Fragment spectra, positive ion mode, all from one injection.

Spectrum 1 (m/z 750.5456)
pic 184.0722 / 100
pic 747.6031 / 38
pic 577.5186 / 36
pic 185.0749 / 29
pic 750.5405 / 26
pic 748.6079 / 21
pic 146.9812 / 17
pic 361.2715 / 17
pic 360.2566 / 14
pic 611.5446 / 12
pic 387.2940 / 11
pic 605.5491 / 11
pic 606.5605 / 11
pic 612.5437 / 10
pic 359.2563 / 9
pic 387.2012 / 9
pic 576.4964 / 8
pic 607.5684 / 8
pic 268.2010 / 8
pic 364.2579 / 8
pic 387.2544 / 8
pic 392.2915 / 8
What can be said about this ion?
Tentative composition C43H77NO7P+. Estimated probability 0.57. RT 8.3 min.
Peak assignments: 750.5405 precursor | 606.5605 C42H72NO+ | 605.5491 C39H73O4+ | 577.5186 C37H69O4+ | 576.4964 C36H66NO4+ | 364.2579 C18H39NO4P+ | 361.2715 C23H37O3+ | 359.2563 C23H35O3+ | 268.2010 C12H31NO3P+ | 184.0722 C5H15NO4P+

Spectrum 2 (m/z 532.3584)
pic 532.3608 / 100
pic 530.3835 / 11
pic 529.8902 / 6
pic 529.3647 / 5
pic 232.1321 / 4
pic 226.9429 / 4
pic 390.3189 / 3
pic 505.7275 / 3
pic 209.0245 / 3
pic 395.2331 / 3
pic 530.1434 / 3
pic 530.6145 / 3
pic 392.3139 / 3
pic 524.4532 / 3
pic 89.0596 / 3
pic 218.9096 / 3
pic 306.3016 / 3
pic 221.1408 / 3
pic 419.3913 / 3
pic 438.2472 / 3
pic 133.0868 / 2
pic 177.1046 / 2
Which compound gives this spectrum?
Unknown. RT 9.2 min.

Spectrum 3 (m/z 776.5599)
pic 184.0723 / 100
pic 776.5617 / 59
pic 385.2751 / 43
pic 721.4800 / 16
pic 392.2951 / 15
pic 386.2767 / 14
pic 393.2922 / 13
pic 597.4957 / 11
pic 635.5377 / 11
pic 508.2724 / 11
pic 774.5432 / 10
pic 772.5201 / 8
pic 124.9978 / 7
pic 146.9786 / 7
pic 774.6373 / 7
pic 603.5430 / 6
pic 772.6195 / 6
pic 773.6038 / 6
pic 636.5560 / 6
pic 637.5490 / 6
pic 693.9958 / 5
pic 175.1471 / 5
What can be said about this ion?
Tentative composition C45H79NO7P+. Likely class: Glycerophospholipids. Estimated probability 0.81. RT 8.3 min.
Peak assignments: 776.5617 precursor | 635.5377 C43H71O3+ | 392.2951 C27H38NO+ | 184.0723 C5H15NO4P+ | 175.1471 C13H19+

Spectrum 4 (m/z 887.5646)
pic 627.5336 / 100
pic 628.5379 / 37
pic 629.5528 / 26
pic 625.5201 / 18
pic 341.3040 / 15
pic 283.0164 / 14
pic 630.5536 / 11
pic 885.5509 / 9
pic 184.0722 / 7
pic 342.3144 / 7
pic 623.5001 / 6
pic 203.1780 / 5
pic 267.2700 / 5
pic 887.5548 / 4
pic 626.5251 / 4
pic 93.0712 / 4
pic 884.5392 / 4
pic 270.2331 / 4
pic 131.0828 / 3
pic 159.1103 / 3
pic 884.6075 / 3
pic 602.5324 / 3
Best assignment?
Probably PI 38:4, C47H83O13P, as [M+H]+. This scan alone may not settle the call. Estimated probability 0.75. RT 8.5 min.
Peak assignments: 629.5528 C41H73O4+ | 627.5336 C41H71O4+ | 341.3040 C21H41O3+ | 283.0164 C15H8O4P+ | 203.1780 C15H23+

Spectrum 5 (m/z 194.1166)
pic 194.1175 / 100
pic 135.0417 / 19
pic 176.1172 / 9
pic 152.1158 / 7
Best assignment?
Ion formula C11H16NO2+; adduct and structure open. This scan alone may not settle the call. RT 9.1 min.

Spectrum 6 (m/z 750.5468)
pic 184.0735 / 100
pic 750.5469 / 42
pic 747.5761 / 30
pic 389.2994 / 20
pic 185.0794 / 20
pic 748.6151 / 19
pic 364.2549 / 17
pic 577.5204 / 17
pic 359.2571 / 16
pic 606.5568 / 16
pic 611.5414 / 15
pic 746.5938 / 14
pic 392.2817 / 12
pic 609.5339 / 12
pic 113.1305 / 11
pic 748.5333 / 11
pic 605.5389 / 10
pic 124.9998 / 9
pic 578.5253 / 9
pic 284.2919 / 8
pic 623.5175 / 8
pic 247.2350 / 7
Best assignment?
Tentative composition C43H77NO7P+. This scan alone may not settle the call. Estimated probability 0.69. RT 8.6 min.
Peak assignments: 750.5469 precursor | 623.5175 C38H72O4P+ | 611.5414 C41H71O3+ | 609.5339 C38H74O3P+ | 577.5204 C37H69O4+ | 392.2817 C23H38NO4+ | 359.2571 C23H35O3+ | 284.2919 C18H38NO+ | 184.0735 C5H15NO4P+ | 124.9998 C2H6O4P+

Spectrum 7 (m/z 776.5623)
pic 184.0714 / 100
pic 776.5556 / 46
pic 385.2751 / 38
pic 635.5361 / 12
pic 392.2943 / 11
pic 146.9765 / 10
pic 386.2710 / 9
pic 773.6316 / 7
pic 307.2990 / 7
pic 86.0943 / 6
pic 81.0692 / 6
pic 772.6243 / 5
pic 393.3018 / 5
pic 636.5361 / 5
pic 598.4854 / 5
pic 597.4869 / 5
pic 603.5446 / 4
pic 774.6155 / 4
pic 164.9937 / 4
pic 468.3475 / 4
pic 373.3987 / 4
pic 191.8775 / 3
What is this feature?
Tentative composition C45H79NO7P+. Likely class: Glycerophospholipids. Estimated probability 0.74. RT 8.3 min.
Peak assignments: 776.5556 precursor | 386.2710 C24H36NO3+ | 307.2990 C21H39O+ | 184.0714 C5H15NO4P+ | 81.0692 C6H9+

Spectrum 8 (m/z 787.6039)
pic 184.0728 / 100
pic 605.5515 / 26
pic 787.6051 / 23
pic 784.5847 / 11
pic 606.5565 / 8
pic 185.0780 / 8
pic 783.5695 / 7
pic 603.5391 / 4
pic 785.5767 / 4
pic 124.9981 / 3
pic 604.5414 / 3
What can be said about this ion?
Ion formula C44H85NO8P+; adduct and structure open. Likely class: Glycerophospholipids. The selected precursor is its M+1 isotope peak. Estimated probability 0.95. RT 8.5 min.

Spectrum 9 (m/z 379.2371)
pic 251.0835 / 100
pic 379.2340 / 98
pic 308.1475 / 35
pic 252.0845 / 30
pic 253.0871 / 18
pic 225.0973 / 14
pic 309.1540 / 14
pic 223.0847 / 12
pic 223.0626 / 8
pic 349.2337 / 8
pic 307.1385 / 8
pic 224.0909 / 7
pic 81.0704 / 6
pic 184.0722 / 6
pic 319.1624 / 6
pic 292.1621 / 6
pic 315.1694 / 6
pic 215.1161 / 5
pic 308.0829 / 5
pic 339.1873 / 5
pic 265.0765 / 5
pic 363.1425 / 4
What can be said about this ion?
Ion formula C24H31N2O2+; adduct and structure open. This scan alone may not settle the call. RT 8.7 min.

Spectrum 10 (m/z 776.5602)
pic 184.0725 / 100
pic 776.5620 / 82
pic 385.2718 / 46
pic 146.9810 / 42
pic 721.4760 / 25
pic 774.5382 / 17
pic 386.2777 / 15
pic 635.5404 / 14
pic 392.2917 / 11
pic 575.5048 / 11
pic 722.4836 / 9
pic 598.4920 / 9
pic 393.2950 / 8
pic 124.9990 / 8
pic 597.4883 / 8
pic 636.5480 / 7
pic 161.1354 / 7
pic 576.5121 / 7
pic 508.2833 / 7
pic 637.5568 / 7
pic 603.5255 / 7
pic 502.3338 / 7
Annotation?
Ion formula C45H79NO7P+; adduct and structure open. Likely class: Glycerophospholipids. This scan alone may not settle the call. Estimated probability 0.93. RT 8.8 min.
Peak assignments: 776.5620 precursor | 637.5568 C43H73O3+ | 636.5480 C39H75NO3P+ | 635.5404 C43H71O3+ | 575.5048 C37H67O4+ | 508.2833 C27H43NO6P+ | 184.0725 C5H15NO4P+ | 124.9990 C2H6O4P+

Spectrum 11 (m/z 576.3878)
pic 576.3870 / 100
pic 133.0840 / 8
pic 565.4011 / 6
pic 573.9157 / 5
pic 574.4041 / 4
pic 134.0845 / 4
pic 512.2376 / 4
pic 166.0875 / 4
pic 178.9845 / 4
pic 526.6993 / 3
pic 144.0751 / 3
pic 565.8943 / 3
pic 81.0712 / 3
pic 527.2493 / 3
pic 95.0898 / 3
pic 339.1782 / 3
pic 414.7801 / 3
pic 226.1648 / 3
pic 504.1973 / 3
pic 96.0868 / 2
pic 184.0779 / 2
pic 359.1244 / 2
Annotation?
Tentative composition C31H55NNaO7+. The call may need more than this one scan. RT 9.1 min.

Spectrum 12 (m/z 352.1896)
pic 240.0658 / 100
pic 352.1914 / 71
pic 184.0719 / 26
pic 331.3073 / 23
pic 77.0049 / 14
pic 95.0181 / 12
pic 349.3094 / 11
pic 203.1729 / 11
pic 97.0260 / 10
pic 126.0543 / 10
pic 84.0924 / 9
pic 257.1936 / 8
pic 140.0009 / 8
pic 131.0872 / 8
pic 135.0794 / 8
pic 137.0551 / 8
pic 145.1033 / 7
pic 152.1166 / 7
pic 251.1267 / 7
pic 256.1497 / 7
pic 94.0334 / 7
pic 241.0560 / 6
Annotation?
Tentative composition C22H26NO3+. RT 8.6 min.

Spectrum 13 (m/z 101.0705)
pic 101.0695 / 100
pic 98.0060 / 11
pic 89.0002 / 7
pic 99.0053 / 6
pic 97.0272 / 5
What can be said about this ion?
Tentative composition C4H9N2O+. This scan alone may not settle the call. RT 8.5 min.

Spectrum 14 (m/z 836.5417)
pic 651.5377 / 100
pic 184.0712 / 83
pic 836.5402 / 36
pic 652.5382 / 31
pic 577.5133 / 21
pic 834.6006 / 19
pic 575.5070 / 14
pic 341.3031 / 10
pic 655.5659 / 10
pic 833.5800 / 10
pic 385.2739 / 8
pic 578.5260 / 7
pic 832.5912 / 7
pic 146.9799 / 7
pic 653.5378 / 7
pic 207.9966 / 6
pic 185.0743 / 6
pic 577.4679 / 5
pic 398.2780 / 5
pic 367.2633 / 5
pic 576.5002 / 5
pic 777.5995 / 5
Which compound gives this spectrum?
Ion formula C46H79NO10P+; adduct and structure open. RT 9.0 min.

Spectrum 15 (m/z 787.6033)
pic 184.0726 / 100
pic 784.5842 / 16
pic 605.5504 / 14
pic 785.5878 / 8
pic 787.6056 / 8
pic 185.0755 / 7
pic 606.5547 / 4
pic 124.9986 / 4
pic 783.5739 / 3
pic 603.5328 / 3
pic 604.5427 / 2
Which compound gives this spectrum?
Ion formula C44H85NO8P+; adduct and structure open. Likely class: Glycerophospholipids. The selected precursor is its M+1 isotope peak. Estimated probability 0.90. RT 8.8 min.

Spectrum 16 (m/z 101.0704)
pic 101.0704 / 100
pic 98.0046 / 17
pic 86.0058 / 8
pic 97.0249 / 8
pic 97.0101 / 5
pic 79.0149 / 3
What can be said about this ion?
Tentative composition C4H9N2O+. This scan alone may not settle the call. RT 8.4 min.

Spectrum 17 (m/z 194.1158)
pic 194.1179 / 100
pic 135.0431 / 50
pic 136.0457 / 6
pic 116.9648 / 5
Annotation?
Tentative composition C11H16NO2+. This scan alone may not settle the call. Estimated probability 0.82. RT 8.6 min.
Peak assignments: 194.1179 precursor | 135.0431 C8H7O2+

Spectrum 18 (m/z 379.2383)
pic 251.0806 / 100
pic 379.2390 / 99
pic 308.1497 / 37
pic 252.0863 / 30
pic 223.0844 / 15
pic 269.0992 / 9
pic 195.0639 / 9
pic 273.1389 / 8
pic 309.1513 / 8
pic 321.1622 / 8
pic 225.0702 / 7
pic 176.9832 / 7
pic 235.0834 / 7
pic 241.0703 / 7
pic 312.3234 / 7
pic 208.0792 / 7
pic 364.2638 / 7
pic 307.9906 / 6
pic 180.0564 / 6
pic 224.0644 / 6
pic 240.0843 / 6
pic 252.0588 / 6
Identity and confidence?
C24H31N2O2+; most likely C24H30N2O2 as [M+H]+. No structure assigned. This scan alone may not settle the call. Estimated probability 0.90. RT 8.8 min.
Structure candidates for C24H30N2O2 [M+H]+, most likely first: 1,4-bis(pentylamino)anthracene-9,10-dione, CCCCCNc1ccc(NCCCCC)c2c1C(=O)c1ccccc1C2=O, p=0.13 | CCCCCNc1ccc(NCCC(C)C)c2c1C(=O)c1ccccc1C2=O (in silico), p=0.05 | none of these, p=0.82
Peak assignments: 379.2390 precursor | 251.0806 C15H11N2O2+ | 223.0844 C14H11N2O+

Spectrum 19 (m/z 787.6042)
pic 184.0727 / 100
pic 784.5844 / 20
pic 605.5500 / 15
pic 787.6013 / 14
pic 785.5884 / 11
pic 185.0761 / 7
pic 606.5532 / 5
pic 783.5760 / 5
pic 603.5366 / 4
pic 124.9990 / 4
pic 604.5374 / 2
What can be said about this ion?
Ion formula C44H85NO8P+; adduct and structure open. Likely class: Glycerophospholipids. The selected precursor is its M+1 isotope peak. Estimated probability 0.92. RT 8.8 min.

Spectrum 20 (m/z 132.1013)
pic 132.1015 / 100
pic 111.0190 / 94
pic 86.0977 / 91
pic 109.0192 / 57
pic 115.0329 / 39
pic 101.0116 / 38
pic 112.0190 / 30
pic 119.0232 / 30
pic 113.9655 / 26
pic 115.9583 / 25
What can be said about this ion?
Tentative composition C6H14NO2+. Some main peaks are unassigned, so the spectrum may be mixed. RT 8.4 min.

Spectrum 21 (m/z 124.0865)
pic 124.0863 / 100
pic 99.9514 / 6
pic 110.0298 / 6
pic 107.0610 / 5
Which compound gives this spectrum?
C6H10N3+; most likely C6H9N3 as [M+H]+. No structure assigned. RT 8.3 min.

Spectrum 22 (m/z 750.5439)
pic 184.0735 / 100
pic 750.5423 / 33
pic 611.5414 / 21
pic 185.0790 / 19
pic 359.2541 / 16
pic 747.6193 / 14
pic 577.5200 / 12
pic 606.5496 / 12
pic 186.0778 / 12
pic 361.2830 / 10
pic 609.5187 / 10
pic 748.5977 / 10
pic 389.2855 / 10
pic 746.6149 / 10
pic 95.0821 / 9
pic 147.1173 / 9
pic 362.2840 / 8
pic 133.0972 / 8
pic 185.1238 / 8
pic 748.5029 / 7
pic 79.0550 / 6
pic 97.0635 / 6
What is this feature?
Tentative composition C43H77NO7P+. Likely class: Glycerophospholipids. Estimated probability 0.74. RT 8.5 min.
Peak assignments: 750.5423 precursor | 611.5414 C41H71O3+ | 577.5200 C37H69O4+ | 389.2855 C28H37O+ | 361.2830 C20H42O3P+ | 184.0735 C5H15NO4P+ | 147.1173 C11H15+ | 97.0635 C6H9O+ | 79.0550 C6H7+

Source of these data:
Source: Mus musculus
MS platform: maXis
Project: CalTech murine model autism study
Repository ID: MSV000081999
